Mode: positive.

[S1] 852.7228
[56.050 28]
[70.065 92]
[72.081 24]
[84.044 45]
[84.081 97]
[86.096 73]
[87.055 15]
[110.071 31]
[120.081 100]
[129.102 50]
Small ions: 110.071 C5H8N3+, 87.055 C3H7N2O+, 86.096 C5H12N+, 84.081 C5H10N+, 84.044 C4H6NO+, 72.081 C4H10N+, 70.065 C4H8N+, 56.050 C3H6N+. Often a marker: 110.071 (histidine immonium), 86.096 (leucine or isoleucine immonium), 84.081 (lysine or pipecolate immonium); isomers are possible. Retention time: 4.6 min.

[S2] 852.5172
[56.050 27] C3H6N+
[70.065 88] C4H8N+
[72.081 21] C4H10N+
[84.044 44] C4H6NO+
[84.081 96] C5H10N+
[86.096 74] C5H12N+
[87.055 14] C3H7N2O+
[110.071 27] C5H8N3+
[120.081 100]
[129.102 51]
Tentative composition C40H70N9O11+. This ion alone may not settle the call. Retention time: 4.6 min.

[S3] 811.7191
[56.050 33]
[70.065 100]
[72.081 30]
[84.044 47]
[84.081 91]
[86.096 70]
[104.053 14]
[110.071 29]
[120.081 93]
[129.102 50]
Small ions: 110.071 C5H8N3+, 86.096 C5H12N+, 84.081 C5H10N+, 84.044 C4H6NO+, 72.081 C4H10N+, 70.065 C4H8N+, 56.050 C3H6N+. Often a marker: 110.071 (histidine immonium), 86.096 (leucine or isoleucine immonium), 84.081 (lysine or pipecolate immonium); isomers are possible. Retention time: 4.6 min.

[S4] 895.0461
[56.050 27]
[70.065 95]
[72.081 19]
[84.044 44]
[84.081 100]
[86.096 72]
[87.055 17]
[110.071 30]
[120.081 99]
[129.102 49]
Small ions: 110.071 C5H8N3+, 87.055 C3H7N2O+, 86.096 C5H12N+, 84.081 C5H10N+, 84.044 C4H6NO+, 72.081 C4H10N+, 70.065 C4H8N+, 56.050 C3H6N+. Often a marker: 110.071 (histidine immonium), 86.096 (leucine or isoleucine immonium), 84.081 (lysine or pipecolate immonium); isomers are possible. Retention time: 4.6 min.

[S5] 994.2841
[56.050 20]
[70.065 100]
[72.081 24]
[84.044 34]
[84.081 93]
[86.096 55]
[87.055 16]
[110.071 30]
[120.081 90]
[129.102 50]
Small ions: 110.071 C5H8N3+, 87.055 C3H7N2O+, 86.096 C5H12N+, 84.081 C5H10N+, 84.044 C4H6NO+, 72.081 C4H10N+, 70.065 C4H8N+, 56.050 C3H6N+. Often a marker: 110.071 (histidine immonium), 86.096 (leucine or isoleucine immonium), 84.081 (lysine or pipecolate immonium); isomers are possible. Retention time: 4.6 min.

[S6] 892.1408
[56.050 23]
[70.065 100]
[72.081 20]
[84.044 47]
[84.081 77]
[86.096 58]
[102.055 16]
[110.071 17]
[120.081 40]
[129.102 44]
Small ions: 110.071 C5H8N3+, 102.055 C4H8NO2+, 86.096 C5H12N+, 84.081 C5H10N+, 84.044 C4H6NO+, 72.081 C4H10N+, 70.065 C4H8N+, 56.050 C3H6N+. Often a marker: 110.071 (histidine immonium), 86.096 (leucine or isoleucine immonium), 84.081 (lysine or pipecolate immonium); isomers are possible. Retention time: 4.6 min.

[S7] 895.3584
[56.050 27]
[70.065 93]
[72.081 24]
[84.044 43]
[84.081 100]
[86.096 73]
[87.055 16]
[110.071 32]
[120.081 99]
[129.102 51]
Small ions: 110.071 C5H8N3+, 87.055 C3H7N2O+, 86.096 C5H12N+, 84.081 C5H10N+, 84.044 C4H6NO+, 72.081 C4H10N+, 70.065 C4H8N+, 56.050 C3H6N+. Often a marker: 110.071 (histidine immonium), 86.096 (leucine or isoleucine immonium), 84.081 (lysine or pipecolate immonium); isomers are possible. Retention time: 4.6 min.

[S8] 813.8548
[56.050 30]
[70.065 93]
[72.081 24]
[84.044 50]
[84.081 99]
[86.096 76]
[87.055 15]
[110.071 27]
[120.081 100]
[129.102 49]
Small ions: 110.071 C5H8N3+, 87.055 C3H7N2O+, 86.096 C5H12N+, 84.081 C5H10N+, 84.044 C4H6NO+, 72.081 C4H10N+, 70.065 C4H8N+, 56.050 C3H6N+. Often a marker: 110.071 (histidine immonium), 86.096 (leucine or isoleucine immonium), 84.081 (lysine or pipecolate immonium); isomers are possible. Retention time: 4.6 min.

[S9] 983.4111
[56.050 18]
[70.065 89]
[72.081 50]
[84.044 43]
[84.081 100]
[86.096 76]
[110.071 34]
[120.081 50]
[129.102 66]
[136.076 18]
Small ions: 136.076 C8H10NO+, 110.071 C5H8N3+, 86.096 C5H12N+, 84.081 C5H10N+, 84.044 C4H6NO+, 72.081 C4H10N+, 70.065 C4H8N+, 56.050 C3H6N+. Often a marker: 136.076 (tyrosine immonium), 110.071 (histidine immonium), 86.096 (leucine or isoleucine immonium); isomers are possible. Retention time: 4.7 min.

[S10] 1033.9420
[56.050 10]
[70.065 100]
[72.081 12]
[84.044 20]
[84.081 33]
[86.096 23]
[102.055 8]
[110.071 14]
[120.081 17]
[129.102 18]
Small ions: 110.071 C5H8N3+, 102.055 C4H8NO2+, 86.096 C5H12N+, 84.081 C5H10N+, 84.044 C4H6NO+, 72.081 C4H10N+, 70.065 C4H8N+, 56.050 C3H6N+. Often a marker: 86.096 (leucine or isoleucine immonium), 84.081 (lysine or pipecolate immonium), 84.044 (glutamate or glutamine fragment); isomers are possible. Retention time: 4.7 min.

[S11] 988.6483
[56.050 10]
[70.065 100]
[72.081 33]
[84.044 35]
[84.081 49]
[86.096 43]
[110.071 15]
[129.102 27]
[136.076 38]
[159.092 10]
Small ions: 159.092 C10H11N2+, 136.076 C8H10NO+, 110.071 C5H8N3+, 86.096 C5H12N+, 84.081 C5H10N+, 84.044 C4H6NO+, 72.081 C4H10N+, 70.065 C4H8N+, 56.050 C3H6N+. Often a marker: 136.076 (tyrosine immonium), 110.071 (histidine immonium), 86.096 (leucine or isoleucine immonium); isomers are possible. Retention time: 4.7 min.

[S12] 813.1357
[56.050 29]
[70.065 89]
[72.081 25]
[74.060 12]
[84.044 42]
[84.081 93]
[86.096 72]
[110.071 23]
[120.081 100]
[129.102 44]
Small ions: 110.071 C5H8N3+, 86.096 C5H12N+, 84.081 C5H10N+, 84.044 C4H6NO+, 74.060 C3H8NO+, 72.081 C4H10N+, 70.065 C4H8N+, 56.050 C3H6N+. Often a marker: 110.071 (histidine immonium), 86.096 (leucine or isoleucine immonium), 84.081 (lysine or pipecolate immonium); isomers are possible. Retention time: 4.7 min.

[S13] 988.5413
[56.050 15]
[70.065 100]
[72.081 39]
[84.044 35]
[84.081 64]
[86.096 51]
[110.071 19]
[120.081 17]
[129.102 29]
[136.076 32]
Small ions: 136.076 C8H10NO+, 110.071 C5H8N3+, 86.096 C5H12N+, 84.081 C5H10N+, 84.044 C4H6NO+, 72.081 C4H10N+, 70.065 C4H8N+, 56.050 C3H6N+. Often a marker: 136.076 (tyrosine immonium), 110.071 (histidine immonium), 86.096 (leucine or isoleucine immonium); isomers are possible. Retention time: 4.7 min.

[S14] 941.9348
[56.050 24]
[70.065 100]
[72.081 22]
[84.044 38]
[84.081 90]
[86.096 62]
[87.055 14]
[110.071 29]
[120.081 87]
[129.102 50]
Small ions: 110.071 C5H8N3+, 87.055 C3H7N2O+, 86.096 C5H12N+, 84.081 C5H10N+, 84.044 C4H6NO+, 72.081 C4H10N+, 70.065 C4H8N+, 56.050 C3H6N+. Often a marker: 110.071 (histidine immonium), 86.096 (leucine or isoleucine immonium), 84.081 (lysine or pipecolate immonium); isomers are possible. Retention time: 4.7 min.

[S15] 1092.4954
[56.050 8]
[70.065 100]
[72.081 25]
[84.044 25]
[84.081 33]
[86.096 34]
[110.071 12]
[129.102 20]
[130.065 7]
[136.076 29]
Small ions: 136.076 C8H10NO+, 130.065 C9H8N+, 110.071 C5H8N3+, 86.096 C5H12N+, 84.081 C5H10N+, 84.044 C4H6NO+, 72.081 C4H10N+, 70.065 C4H8N+, 56.050 C3H6N+. Often a marker: 136.076 (tyrosine immonium), 86.096 (leucine or isoleucine immonium), 84.081 (lysine or pipecolate immonium); isomers are possible. Retention time: 4.7 min.

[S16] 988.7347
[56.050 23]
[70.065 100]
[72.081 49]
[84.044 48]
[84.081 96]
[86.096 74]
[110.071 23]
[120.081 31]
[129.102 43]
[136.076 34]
Small ions: 136.076 C8H10NO+, 110.071 C5H8N3+, 86.096 C5H12N+, 84.081 C5H10N+, 84.044 C4H6NO+, 72.081 C4H10N+, 70.065 C4H8N+, 56.050 C3H6N+. Often a marker: 136.076 (tyrosine immonium), 110.071 (histidine immonium), 86.096 (leucine or isoleucine immonium); isomers are possible. Retention time: 4.7 min.

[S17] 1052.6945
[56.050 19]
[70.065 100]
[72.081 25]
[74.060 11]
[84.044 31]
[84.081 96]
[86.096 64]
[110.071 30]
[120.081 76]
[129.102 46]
Small ions: 110.071 C5H8N3+, 86.096 C5H12N+, 84.081 C5H10N+, 84.044 C4H6NO+, 74.060 C3H8NO+, 72.081 C4H10N+, 70.065 C4H8N+, 56.050 C3H6N+. Often a marker: 110.071 (histidine immonium), 86.096 (leucine or isoleucine immonium), 84.081 (lysine or pipecolate immonium); isomers are possible. Retention time: 4.7 min.

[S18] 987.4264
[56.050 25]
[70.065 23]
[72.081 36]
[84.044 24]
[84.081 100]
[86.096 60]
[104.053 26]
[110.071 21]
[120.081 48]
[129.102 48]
Small ions: 110.071 C5H8N3+, 86.096 C5H12N+, 84.081 C5H10N+, 84.044 C4H6NO+, 72.081 C4H10N+, 70.065 C4H8N+, 56.050 C3H6N+. Often a marker: 110.071 (histidine immonium), 86.096 (leucine or isoleucine immonium), 84.081 (lysine or pipecolate immonium); isomers are possible. Retention time: 4.7 min.

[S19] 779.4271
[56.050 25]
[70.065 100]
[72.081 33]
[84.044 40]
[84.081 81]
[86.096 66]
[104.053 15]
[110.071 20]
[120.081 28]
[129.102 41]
Small ions: 110.071 C5H8N3+, 86.096 C5H12N+, 84.081 C5H10N+, 84.044 C4H6NO+, 72.081 C4H10N+, 70.065 C4H8N+, 56.050 C3H6N+. Often a marker: 110.071 (histidine immonium), 86.096 (leucine or isoleucine immonium), 84.081 (lysine or pipecolate immonium); isomers are possible. Retention time: 4.7 min.

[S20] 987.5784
[56.050 25] C3H6N+
[70.065 25] C4H8N+
[72.081 40] C4H10N+
[84.044 26] C4H6NO+
[84.081 100] C5H10N+
[86.096 59] C5H12N+
[104.053 23] C4H10NS+
[110.071 23]
[120.081 46]
[129.102 51]
Tentative composition C54H87N2O10S2+. This ion alone may not settle the call. Retention time: 4.7 min.

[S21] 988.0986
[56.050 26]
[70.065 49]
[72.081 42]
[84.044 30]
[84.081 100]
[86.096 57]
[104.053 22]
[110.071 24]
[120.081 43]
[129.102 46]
Small ions: 110.071 C5H8N3+, 86.096 C5H12N+, 84.081 C5H10N+, 84.044 C4H6NO+, 72.081 C4H10N+, 70.065 C4H8N+, 56.050 C3H6N+. Often a marker: 110.071 (histidine immonium), 86.096 (leucine or isoleucine immonium), 84.081 (lysine or pipecolate immonium); isomers are possible. Retention time: 4.7 min.

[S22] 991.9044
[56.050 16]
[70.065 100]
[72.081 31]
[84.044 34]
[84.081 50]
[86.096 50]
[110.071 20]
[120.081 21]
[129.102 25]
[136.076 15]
Small ions: 136.076 C8H10NO+, 110.071 C5H8N3+, 86.096 C5H12N+, 84.081 C5H10N+, 84.044 C4H6NO+, 72.081 C4H10N+, 70.065 C4H8N+, 56.050 C3H6N+. Often a marker: 110.071 (histidine immonium), 86.096 (leucine or isoleucine immonium), 84.081 (lysine or pipecolate immonium); isomers are possible. Retention time: 4.8 min.

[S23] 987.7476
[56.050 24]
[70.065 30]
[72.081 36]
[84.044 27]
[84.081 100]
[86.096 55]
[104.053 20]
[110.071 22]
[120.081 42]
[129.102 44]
Small ions: 110.071 C5H8N3+, 86.096 C5H12N+, 84.081 C5H10N+, 84.044 C4H6NO+, 72.081 C4H10N+, 70.065 C4H8N+, 56.050 C3H6N+. Often a marker: 110.071 (histidine immonium), 86.096 (leucine or isoleucine immonium), 84.081 (lysine or pipecolate immonium); isomers are possible. Retention time: 4.8 min.

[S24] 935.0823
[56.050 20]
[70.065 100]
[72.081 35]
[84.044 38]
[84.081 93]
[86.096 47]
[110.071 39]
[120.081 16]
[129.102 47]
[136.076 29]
Small ions: 136.076 C8H10NO+, 110.071 C5H8N3+, 86.096 C5H12N+, 84.081 C5H10N+, 84.044 C4H6NO+, 72.081 C4H10N+, 70.065 C4H8N+, 56.050 C3H6N+. Often a marker: 136.076 (tyrosine immonium), 110.071 (histidine immonium), 86.096 (leucine or isoleucine immonium); isomers are possible. Retention time: 4.8 min.

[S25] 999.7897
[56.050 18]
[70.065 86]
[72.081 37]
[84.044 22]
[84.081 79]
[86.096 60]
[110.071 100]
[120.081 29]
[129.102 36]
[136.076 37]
Small ions: 136.076 C8H10NO+, 110.071 C5H8N3+, 86.096 C5H12N+, 84.081 C5H10N+, 84.044 C4H6NO+, 72.081 C4H10N+, 70.065 C4H8N+, 56.050 C3H6N+. Often a marker: 136.076 (tyrosine immonium), 110.071 (histidine immonium), 86.096 (leucine or isoleucine immonium); isomers are possible. Retention time: 4.8 min.

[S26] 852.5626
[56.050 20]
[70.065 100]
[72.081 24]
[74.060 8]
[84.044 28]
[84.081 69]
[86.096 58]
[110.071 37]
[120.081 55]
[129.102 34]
Small ions: 110.071 C5H8N3+, 86.096 C5H12N+, 84.081 C5H10N+, 84.044 C4H6NO+, 74.060 C3H8NO+, 72.081 C4H10N+, 70.065 C4H8N+, 56.050 C3H6N+. Often a marker: 110.071 (histidine immonium), 86.096 (leucine or isoleucine immonium), 84.081 (lysine or pipecolate immonium); isomers are possible. Retention time: 4.8 min.

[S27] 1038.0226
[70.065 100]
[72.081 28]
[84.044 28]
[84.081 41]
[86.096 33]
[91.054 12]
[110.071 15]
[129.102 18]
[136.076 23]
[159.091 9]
Small ions: 159.091 C10H11N2+, 136.076 C8H10NO+, 110.071 C5H8N3+, 91.054 C7H7+, 86.096 C5H12N+, 84.081 C5H10N+, 84.044 C4H6NO+, 72.081 C4H10N+, 70.065 C4H8N+. Often a marker: 136.076 (tyrosine immonium), 110.071 (histidine immonium), 86.096 (leucine or isoleucine immonium); isomers are possible. Retention time: 4.8 min.

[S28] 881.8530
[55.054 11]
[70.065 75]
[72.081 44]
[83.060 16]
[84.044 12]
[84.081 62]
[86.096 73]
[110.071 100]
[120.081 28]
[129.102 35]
Small ions: 110.071 C5H8N3+, 86.096 C5H12N+, 84.081 C5H10N+, 84.044 C4H6NO+, 83.060 C4H7N2+, 72.081 C4H10N+, 70.065 C4H8N+, 55.054 C4H7+. Often a marker: 110.071 (histidine immonium), 86.096 (leucine or isoleucine immonium), 84.081 (lysine or pipecolate immonium); isomers are possible. Retention time: 4.8 min.

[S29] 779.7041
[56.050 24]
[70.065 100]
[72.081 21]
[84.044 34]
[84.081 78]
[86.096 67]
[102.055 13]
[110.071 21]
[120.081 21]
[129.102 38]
Small ions: 110.071 C5H8N3+, 102.055 C4H8NO2+, 86.096 C5H12N+, 84.081 C5H10N+, 84.044 C4H6NO+, 72.081 C4H10N+, 70.065 C4H8N+, 56.050 C3H6N+. Often a marker: 110.071 (histidine immonium), 86.096 (leucine or isoleucine immonium), 84.081 (lysine or pipecolate immonium); isomers are possible. Retention time: 4.8 min.

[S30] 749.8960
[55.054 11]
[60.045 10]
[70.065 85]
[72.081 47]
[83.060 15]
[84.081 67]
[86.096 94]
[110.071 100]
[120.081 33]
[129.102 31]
Small ions: 110.071 C5H8N3+, 86.096 C5H12N+, 84.081 C5H10N+, 83.060 C4H7N2+, 72.081 C4H10N+, 70.065 C4H8N+, 60.045 C2H6NO+, 55.054 C4H7+. Often a marker: 110.071 (histidine immonium), 86.096 (leucine or isoleucine immonium), 84.081 (lysine or pipecolate immonium); isomers are possible. Retention time: 4.8 min.

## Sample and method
Source: Mus musculus
Instrument: Q Exactive
Study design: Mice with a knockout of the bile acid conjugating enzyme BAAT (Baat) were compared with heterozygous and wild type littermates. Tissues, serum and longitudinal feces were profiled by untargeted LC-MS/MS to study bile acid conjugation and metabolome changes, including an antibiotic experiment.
Genotype: Baat knockout
Extract: 70% methanol
Material: feces
Title: BAAT knockout mouse metabolome
Keywords: Mouse, bile acid, BAAT
